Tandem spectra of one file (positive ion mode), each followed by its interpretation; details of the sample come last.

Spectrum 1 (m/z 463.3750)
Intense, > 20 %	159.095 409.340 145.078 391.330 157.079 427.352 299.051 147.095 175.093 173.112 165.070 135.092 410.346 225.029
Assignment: Neutral losses: 2 H2O to 427.352. By mass alone: 165.070 C13H9+. Formula: undetermined. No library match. RT = 348 s

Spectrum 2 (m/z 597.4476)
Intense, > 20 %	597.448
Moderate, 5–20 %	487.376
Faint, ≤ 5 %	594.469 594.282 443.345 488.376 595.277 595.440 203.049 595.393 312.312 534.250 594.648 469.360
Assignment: Formula: undetermined. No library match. RT = 430 s

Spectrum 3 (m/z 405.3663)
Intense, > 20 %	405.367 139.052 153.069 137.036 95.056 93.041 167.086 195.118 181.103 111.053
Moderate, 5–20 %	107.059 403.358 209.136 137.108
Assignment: By mass alone: 167.086 C13H11+. Formula: undetermined. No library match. RT = 457 s

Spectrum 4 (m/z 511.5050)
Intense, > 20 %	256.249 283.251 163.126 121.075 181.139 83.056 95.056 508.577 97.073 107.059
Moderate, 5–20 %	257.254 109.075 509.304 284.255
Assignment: Formula: undetermined. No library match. RT = 486 s

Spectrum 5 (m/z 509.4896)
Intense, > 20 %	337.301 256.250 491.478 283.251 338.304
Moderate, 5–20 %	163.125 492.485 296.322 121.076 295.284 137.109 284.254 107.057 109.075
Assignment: Neutral losses: H2O to 491.478. By mass alone: 121.076 C7H9N2+. Formula: undetermined. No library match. RT = 547 s

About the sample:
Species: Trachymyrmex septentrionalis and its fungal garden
MS platform: impact HD
Sample metadata: material: fungus garden; latitude and longitude as deposited: 39.92 N, 74.52 W; extract: dichloromethane:methanol 2:1
Dataset: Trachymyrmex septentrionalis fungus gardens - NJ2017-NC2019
